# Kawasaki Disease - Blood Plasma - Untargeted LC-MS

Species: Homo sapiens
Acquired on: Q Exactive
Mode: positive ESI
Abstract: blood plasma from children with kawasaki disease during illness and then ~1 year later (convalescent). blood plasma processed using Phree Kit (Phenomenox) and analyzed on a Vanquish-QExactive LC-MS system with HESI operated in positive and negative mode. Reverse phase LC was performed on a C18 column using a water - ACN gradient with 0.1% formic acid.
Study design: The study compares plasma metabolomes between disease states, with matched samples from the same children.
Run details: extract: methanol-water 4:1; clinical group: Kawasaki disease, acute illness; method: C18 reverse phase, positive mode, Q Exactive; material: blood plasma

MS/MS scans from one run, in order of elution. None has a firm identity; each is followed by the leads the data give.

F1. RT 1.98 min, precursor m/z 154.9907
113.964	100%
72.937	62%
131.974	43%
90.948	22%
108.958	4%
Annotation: Likely inorganic or metal-containing ion.

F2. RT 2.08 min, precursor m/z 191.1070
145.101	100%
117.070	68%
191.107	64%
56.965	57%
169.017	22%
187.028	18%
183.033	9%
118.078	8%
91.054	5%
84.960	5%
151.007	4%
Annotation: Likely formula C12H14O2 ([M+H]+, ion C12H15O2+). This scan alone may not settle the call.

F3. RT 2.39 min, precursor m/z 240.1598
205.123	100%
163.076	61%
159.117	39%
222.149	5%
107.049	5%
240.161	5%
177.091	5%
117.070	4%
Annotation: [M+NH4]+ of C13H18O3, probably 2-Hydroxyibuprofen, CC(C(=O)O)c1ccc(CC(C)(C)O)cc1. Class: Phenylpropanoic acids.
Chance of each structure for C13H18O3 [M+NH4]+: 2-Hydroxyibuprofen, CC(C(=O)O)c1ccc(CC(C)(C)O)cc1 0.82; something else 0.18

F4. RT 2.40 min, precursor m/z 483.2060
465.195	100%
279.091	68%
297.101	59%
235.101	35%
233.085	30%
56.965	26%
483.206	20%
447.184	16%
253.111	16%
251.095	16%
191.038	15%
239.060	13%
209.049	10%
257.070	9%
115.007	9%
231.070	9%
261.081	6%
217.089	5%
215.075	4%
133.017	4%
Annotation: Tentative formulas, best first: C24H35O8S+, score 0.55. The first would be C24H34O8S as [M+H]+. Neutral losses: H2O to 465.195, 2 H2O to 447.184.

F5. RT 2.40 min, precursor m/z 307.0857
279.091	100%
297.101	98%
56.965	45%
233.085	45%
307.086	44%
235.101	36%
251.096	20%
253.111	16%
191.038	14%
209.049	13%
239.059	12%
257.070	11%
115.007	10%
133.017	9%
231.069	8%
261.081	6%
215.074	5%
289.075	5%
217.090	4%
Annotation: Reads as calcium adduct ion (CaC14H19O5+).

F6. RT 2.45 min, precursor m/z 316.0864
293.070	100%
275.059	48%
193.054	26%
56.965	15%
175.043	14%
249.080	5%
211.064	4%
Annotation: Reads as calcium adduct ion (CaC15H18NO4+).

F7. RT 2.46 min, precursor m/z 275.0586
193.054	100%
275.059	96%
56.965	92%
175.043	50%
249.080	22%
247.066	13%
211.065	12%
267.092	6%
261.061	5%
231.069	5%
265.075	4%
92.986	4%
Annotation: Reads as calcium adduct ion (CaC13H15O4+).

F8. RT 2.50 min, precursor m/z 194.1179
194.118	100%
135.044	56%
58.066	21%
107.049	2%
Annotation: [M]+ of C11H16NO2; best candidate, uncertain: (4-carboxyphenyl)methyl-trimethylazanium, C[N+](C)(C)Cc1ccc(C(=O)O)cc1.
Chance of each structure for C11H16NO2 [M]+: (4-carboxyphenyl)methyl-trimethylazanium, C[N+](C)(C)Cc1ccc(C(=O)O)cc1 0.57; (3-carboxyphenyl)methyl-trimethylazanium, C[N+](C)(C)Cc1cccc(C(=O)O)c1 0.06; something else 0.37

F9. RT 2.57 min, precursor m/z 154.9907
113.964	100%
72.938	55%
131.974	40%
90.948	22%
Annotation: Likely inorganic or metal-containing ion.

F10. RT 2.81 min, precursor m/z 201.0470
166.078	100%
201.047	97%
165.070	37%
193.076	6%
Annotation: [M+H-H2O]+ of C13H11ClO; best candidate, uncertain: 4-Chlorobenzhydrol, OC(c1ccccc1)c1ccc(Cl)cc1. Class: Benzene and substituted derivatives.
Chance of each structure for C13H11ClO [M+H-H2O]+: 4-Chlorobenzhydrol, OC(c1ccccc1)c1ccc(Cl)cc1 0.56; something else 0.44

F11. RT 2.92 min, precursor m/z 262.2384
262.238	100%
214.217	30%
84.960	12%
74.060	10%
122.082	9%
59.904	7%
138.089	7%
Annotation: Likely formula C14H31NO3 ([M+H]+, ion C14H32NO3+). This scan alone may not settle the call.
Chance of each structure for C14H31NO3 [M+H]+: N,N-bis(2-hydroxyethyl)decan-1-amine oxide, CCCCCCCCCC[N+]([O-])(CCO)CCO 0.16; something else 0.84

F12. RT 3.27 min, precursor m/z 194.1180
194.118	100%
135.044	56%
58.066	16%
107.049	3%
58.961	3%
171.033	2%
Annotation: [M]+ of C11H16NO2; best candidate, uncertain: (4-carboxyphenyl)methyl-trimethylazanium, C[N+](C)(C)Cc1ccc(C(=O)O)cc1.
Chance of each structure for C11H16NO2 [M]+: (4-carboxyphenyl)methyl-trimethylazanium, C[N+](C)(C)Cc1ccc(C(=O)O)cc1 0.57; (3-carboxyphenyl)methyl-trimethylazanium, C[N+](C)(C)Cc1cccc(C(=O)O)c1 0.06; something else 0.37

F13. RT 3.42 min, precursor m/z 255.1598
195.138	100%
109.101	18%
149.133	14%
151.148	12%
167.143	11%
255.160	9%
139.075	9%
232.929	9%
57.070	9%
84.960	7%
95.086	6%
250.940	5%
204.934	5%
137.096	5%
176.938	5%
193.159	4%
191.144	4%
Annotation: Likely formula C14H22O4 ([M+H]+, ion C14H23O4+).

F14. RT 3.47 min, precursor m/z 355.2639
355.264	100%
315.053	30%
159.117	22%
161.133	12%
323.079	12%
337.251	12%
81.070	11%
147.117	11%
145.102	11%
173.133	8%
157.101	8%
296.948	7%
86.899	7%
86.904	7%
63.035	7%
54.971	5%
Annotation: Tentative composition C24H35O2+.

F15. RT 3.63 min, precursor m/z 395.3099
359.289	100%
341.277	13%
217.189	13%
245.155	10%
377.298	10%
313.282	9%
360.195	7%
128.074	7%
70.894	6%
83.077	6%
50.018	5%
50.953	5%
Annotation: Neutral losses: H2O to 377.298, 2 H2O to 359.289, 3 H2O to 341.277.

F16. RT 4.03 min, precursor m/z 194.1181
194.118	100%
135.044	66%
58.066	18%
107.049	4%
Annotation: [M]+ of C11H16NO2; best candidate, uncertain: (4-carboxyphenyl)methyl-trimethylazanium, C[N+](C)(C)Cc1ccc(C(=O)O)cc1.
Chance of each structure for C11H16NO2 [M]+: (4-carboxyphenyl)methyl-trimethylazanium, C[N+](C)(C)Cc1ccc(C(=O)O)cc1 0.57; (3-carboxyphenyl)methyl-trimethylazanium, C[N+](C)(C)Cc1cccc(C(=O)O)c1 0.06; something else 0.37

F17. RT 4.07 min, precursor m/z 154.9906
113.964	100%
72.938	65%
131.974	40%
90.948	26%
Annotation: Likely inorganic or metal-containing ion.

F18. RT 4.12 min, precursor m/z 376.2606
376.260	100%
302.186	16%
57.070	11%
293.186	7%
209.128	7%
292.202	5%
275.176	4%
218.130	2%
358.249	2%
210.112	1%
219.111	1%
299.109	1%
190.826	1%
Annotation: [M+H]+ of C21H33N3O3, probably CC(C)(C)C(=O)Nc1cc(NC(=O)C(C)(C)C)cc(NC(=O)C(C)(C)C)c1.
Chance of each structure for C21H33N3O3 [M+H]+: CC(C)(C)C(=O)Nc1cc(NC(=O)C(C)(C)C)cc(NC(=O)C(C)(C)C)c1 0.75; something else 0.25

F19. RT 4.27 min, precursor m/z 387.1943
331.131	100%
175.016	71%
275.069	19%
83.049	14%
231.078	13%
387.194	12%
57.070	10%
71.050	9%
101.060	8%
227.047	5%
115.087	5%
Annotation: Tentative composition C21H27N2O5+.
